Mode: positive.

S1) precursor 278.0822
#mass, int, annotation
278.0822, 1000, precursor
265.1119, 23, 
263.0599, 27, 
251.0890, 21, 
250.0854, 183, 
249.0798, 477, C16H11NO2+•
248.0717, 41, C16H10NO2+ (loss of CH2O)
235.0644, 22, 
233.0857, 22, 
221.0848, 29, 
220.0763, 23, C15H10NO+ (loss of C2H2O2)
Annotation: Likely formula C17H11NO3 ([M+H]+, ion C17H12NO3+). tR 3.3 min.
Chance of each structure for C17H11NO3 [M+H]+: 2,10-dihydroxyisoquinolino[2,1-b]isoquinolin-7-ium-13-olate, [O-]c1c2ccc(O)cc2c[n+]2ccc3ccc(O)cc3c12 7%; CN1C=CC2=CC(=O)C(=O)c3c2c1c(O)c1ccccc31 5%; something else 88%

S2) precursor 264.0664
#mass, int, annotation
264.0667, 1000, precursor
237.0759, 26, 
236.0712, 258, C15H10NO2+ (loss of CO)
218.0675, 20, 
209.0809, 19, 
208.0764, 115, C14H10NO+ (loss of C2O2)
207.0684, 19, 
181.0851, 19, 
180.0813, 33, C13H10N+ (loss of C3O3)
169.0915, 22, 
145.1016, 23, 
135.0838, 25, 
123.0820, 34, 
120.0813, 31, 
119.0876, 23, 
110.0696, 25, 
109.0659, 20, 
95.0865, 28, 
Annotation: Likely formula C16H9NO3 ([M+H]+, ion C16H10NO3+). tR 3.4 min.

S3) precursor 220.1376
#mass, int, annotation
203.1123, 210, C10H19O2S+ (loss of NH3)
143.1088, 253, 
127.1106, 61, 
125.0969, 739, C8H13O+ (loss of C2H9NOS)
115.0580, 201, C6H11S+
110.1052, 86, 
109.1013, 149, C8H13+
107.0873, 380, C8H11+
107.0505, 64, C7H7O+
105.0703, 100, C8H9+
97.1022, 1000, C7H13+
91.0551, 96, C7H7+
83.0856, 664, C6H11+
83.0500, 112, C5H7O+
81.0708, 141, C6H9+
79.0551, 287, C6H7+
69.0708, 99, C5H9+
67.0556, 56, C5H7+
Annotation: Ion formula probably C10H22NO2S+. This spectrum alone may not be enough to confirm it. tR 3.7 min.

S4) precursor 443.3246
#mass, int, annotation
296.2058, 90, 
295.2023, 341, C16H27N2O3+
279.1819, 58, 
278.1769, 256, 
277.1893, 88, C11H25N4O4+
207.1215, 182, 
206.1184, 1000, C12H16NO2+
173.1310, 44, 
149.0597, 46, C9H9O2+
130.1236, 211, C7H16NO+
120.0810, 62, C8H10N+
107.0492, 150, C7H7O+
86.0969, 68, C5H12N+
Annotation: Likely formula C22H42N4O5 ([M+H]+, ion C22H43N4O5+). This scan alone may not settle the call. tR 3.8 min.

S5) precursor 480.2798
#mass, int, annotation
478.2688, 234, 
477.3608, 123, 
477.2682, 714, 
462.2688, 86, C26H40NO4S+ (loss of H2O)
406.2492, 239, 
405.2485, 1000, C24H37O3S+ (loss of C2H5NO2)
360.1487, 94, 
269.1907, 102, C19H25O+
199.1474, 99, 
180.1037, 112, C10H14NO2+
175.1143, 96, 
173.1317, 145, 
159.1156, 92, 
155.1056, 90, 
137.0608, 152, C8H9O2+
133.1010, 85, C10H13+
126.0226, 342, C2H8NO3S+
120.0831, 106, 
Annotation: Ion formula probably C26H42NO5S+. tR 4.3 min.

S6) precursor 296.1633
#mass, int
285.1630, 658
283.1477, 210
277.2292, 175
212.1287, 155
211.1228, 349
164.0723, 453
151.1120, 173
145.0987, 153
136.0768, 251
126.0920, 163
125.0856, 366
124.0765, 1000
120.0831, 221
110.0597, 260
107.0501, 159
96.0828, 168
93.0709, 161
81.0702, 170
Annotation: Small ions: 93.0709 C7H9+, 81.0702 C6H9+. No formula scored well. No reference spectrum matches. tR 4.3 min.

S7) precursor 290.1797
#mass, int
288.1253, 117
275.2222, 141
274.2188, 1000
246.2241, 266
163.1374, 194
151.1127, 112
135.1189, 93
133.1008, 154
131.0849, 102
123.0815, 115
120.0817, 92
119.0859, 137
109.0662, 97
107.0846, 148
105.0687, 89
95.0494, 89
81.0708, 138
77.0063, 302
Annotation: Small ions: 81.0708 C6H9+. No formula scored well. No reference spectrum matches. tR 4.4 min.

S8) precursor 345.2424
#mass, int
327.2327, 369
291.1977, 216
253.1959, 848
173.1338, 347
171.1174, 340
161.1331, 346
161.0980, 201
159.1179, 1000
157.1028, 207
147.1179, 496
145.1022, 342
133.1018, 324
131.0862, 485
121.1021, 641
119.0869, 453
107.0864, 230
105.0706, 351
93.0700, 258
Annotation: Neutral losses: H2O to 327.2327. Small ions: 173.1338 C13H17+, 171.1174 C13H15+, 161.1331 C12H17+, 159.1179 C12H15+, 157.1028 C12H13+, 147.1179 C11H15+, 145.1022 C11H13+, 133.1018 C10H13+, 131.0862 C10H11+, 121.1021 C9H13+, 119.0869 C9H11+, 107.0864 C8H11+, 105.0706 C8H9+, 93.0700 C7H9+. No formula scored well. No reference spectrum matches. tR 4.5 min.

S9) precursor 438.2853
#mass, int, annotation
435.2807, 121, 
371.2598, 1000, 
277.1808, 130, C17H25O3+
254.2022, 119, C19H26+•
213.1667, 215, 
199.1485, 128, C15H19+
179.0342, 205, C9H7O4+
177.0558, 369, C10H9O3+
171.1183, 159, C13H15+
159.1172, 123, C12H15+
149.0612, 126, C9H9O2+
147.1176, 167, C11H15+
145.0284, 169, C9H5O2+
137.0598, 238, C8H9O2+
109.1021, 118, C8H13+
107.0863, 172, C8H11+
105.0698, 123, C8H9+
85.0306, 122, 
Annotation: Ion formula probably C24H40NO6+. tR 4.7 min.

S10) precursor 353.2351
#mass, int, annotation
353.2342, 1000, precursor
299.2017, 202, C20H27O2+ (loss of 3 H2O)
294.2438, 432, 
245.1538, 253, 
225.1619, 218, 
199.1480, 274, 
173.1337, 269, C13H17+
171.1172, 200, C13H15+
159.1165, 478, C12H15+
147.1178, 310, C11H15+
145.1019, 480, C11H13+
133.1022, 289, C10H13+
131.0863, 216, C10H11+
121.1011, 200, C9H13+
109.1018, 209, C8H13+
107.0860, 247, C8H11+
105.0702, 284, C8H9+
95.0870, 227, C7H11+
Annotation: Ion formula probably C20H33O5+. tR 4.8 min.

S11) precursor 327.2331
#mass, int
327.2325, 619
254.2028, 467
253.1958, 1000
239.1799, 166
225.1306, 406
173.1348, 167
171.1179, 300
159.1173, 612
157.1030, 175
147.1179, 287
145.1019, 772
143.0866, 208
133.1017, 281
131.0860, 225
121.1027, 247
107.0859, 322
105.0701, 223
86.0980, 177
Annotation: Small ions: 171.1179 C13H15+, 159.1173 C12H15+, 157.1030 C12H13+, 147.1179 C11H15+, 145.1019 C11H13+, 143.0866 C11H11+, 133.1017 C10H13+, 131.0860 C10H11+, 121.1027 C9H13+, 107.0859 C8H11+, 105.0701 C8H9+, 86.0980 C5H12N+. Often a marker: 86.0980 (leucine or isoleucine immonium); isomers are possible. No formula scored well. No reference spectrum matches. tR 4.9 min.

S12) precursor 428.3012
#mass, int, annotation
428.3065, 886, precursor
373.2762, 267, 
356.2679, 207, 
355.2635, 1000, 
337.2530, 272, 
249.1867, 235, C16H25O2+
213.1655, 238, C16H21+
199.1501, 147, C15H19+
161.1334, 173, C12H17+
159.1176, 364, C12H15+
147.1175, 197, C11H15+
145.1028, 201, C11H13+
135.1174, 206, C10H15+
133.1022, 182, C10H13+
131.0866, 159, C10H11+
121.1022, 277, C9H13+
93.0700, 147, C7H9+
85.0289, 325, C4H5O2+
Annotation: The ion is C23H42NO6+. Likely class: Fatty Acyls. This scan alone may not settle the call. tR 5.1 min.

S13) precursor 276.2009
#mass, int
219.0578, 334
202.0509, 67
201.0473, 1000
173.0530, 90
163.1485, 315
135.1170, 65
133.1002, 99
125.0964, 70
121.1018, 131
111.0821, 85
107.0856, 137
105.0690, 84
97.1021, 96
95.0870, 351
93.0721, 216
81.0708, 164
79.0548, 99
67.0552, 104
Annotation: Small ions: 97.1021 C7H13+, 67.0552 C5H7+. No formula scored well. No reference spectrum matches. tR 5.2 min.

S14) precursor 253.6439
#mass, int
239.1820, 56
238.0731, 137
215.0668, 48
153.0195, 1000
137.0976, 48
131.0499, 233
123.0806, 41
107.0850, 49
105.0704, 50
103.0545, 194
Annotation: No formula scored well. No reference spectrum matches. tR 5.3 min.

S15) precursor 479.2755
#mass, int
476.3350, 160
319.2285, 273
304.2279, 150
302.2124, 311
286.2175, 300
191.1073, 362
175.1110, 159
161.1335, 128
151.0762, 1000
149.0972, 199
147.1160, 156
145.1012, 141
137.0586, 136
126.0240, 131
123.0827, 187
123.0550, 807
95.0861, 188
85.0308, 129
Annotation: Small ions: 161.1335 C12H17+, 95.0861 C7H11+. No formula scored well. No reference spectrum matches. tR 5.4 min.

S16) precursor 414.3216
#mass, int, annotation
414.3206, 1000, precursor
395.2988, 278, 
215.1788, 348, C16H23+
201.1642, 245, C15H21+
193.1954, 300, C14H25+
175.1492, 323, C13H19+
173.1320, 292, C13H17+
161.1331, 479, C12H17+
159.1172, 272, C12H15+
149.1328, 405, C11H17+
147.1177, 354, C11H15+
145.1018, 324, C11H13+
135.1172, 406, C10H15+
133.1012, 367, C10H13+
121.1009, 284, C9H13+
109.1019, 614, C8H13+
107.0871, 257, C8H11+
95.0857, 920, C7H11+
Annotation: Ion formula probably C23H44NO5+. tR 6.0 min.

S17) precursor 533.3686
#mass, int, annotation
221.1017, 213, C9H17O6+
203.0916, 609, C9H15O5+
185.1528, 151, 
185.0813, 140, C9H13O4+
167.1436, 1000, C11H19O+
165.0762, 217, C6H13O5+
149.1332, 228, C11H17+
147.0649, 110, C6H11O4+
129.0553, 589, C6H9O3+
121.1022, 130, C9H13+
111.1179, 183, C8H15+
111.0814, 395, C7H11O+
111.0444, 273, C6H7O2+
109.1008, 155, C8H13+
107.0867, 106, C8H11+
99.0467, 151, 
83.0867, 148, C6H11+
83.0490, 101, C5H7O+
Annotation: Likely formula C28H52O9 ([M+H]+, ion C28H53O9+). tR 6.5 min.
Chance of each structure for C28H52O9 [M+H]+: CCCCCCCCC(CC(=O)O)OC(=O)CC(CCCCCCCC)OC1OC(C)C(O)C(O)C1O 11%; something else 89%

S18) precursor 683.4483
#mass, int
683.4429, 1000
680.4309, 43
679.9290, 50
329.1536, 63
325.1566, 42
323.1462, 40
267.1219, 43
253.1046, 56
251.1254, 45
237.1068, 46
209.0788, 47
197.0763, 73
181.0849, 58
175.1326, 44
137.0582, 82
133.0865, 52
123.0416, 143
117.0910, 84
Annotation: No formula scored well. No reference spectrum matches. tR 9.2 min.

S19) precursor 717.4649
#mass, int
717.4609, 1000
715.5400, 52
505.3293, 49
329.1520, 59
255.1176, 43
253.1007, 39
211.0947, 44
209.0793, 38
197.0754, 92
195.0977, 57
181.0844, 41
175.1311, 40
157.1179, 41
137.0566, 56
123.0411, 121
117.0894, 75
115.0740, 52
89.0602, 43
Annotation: Small ions: 89.0602 C4H9O2+. Often a marker: 89.0602 (polyethylene glycol unit); isomers are possible. No formula scored well. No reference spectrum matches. tR 9.3 min.

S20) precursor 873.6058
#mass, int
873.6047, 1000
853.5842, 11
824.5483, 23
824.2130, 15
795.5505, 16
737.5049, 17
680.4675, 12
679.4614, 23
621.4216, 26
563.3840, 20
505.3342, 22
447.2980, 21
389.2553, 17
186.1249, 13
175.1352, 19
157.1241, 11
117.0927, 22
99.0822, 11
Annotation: Small ions: 157.1241 C9H17O2+, 117.0927 C6H13O2+. No formula scored well. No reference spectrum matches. tR 9.9 min.

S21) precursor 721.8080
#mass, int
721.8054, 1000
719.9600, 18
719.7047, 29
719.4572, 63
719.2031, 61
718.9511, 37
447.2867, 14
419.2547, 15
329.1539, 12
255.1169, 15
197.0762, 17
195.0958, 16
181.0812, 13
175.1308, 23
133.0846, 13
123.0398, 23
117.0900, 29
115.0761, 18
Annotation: No formula scored well. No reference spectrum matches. tR 10.1 min.

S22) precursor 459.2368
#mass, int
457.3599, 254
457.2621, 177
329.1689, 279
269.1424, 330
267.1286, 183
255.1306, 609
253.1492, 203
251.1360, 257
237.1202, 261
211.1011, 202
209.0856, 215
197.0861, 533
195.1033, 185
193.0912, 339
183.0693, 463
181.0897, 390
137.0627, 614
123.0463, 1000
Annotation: No formula scored well. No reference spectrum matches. tR 11.0 min.

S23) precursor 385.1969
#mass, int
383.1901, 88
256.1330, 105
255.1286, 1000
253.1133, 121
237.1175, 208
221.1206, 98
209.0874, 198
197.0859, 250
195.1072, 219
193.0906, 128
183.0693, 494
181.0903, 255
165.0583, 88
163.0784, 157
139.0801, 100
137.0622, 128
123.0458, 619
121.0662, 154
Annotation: Small ions: 123.0458 C7H7O2+, 121.0662 C8H9O+. No formula scored well. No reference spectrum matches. tR 11.8 min.

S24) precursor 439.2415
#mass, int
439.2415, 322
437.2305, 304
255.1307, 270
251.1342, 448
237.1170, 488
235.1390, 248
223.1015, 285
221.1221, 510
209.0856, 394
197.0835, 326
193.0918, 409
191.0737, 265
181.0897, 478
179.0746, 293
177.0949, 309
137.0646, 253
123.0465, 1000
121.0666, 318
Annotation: Small ions: 121.0666 C8H9O+. No formula scored well. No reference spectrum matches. tR 11.9 min.

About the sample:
Source: Mus musculus
Acquired on: maXis
Preparation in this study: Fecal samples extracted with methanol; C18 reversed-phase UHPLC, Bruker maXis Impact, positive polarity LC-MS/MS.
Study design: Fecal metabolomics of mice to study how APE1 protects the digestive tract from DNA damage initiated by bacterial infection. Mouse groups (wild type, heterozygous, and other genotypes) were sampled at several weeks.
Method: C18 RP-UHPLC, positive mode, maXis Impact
Material: feces
Extract: methanol
Project: SEED Mouse Fecal
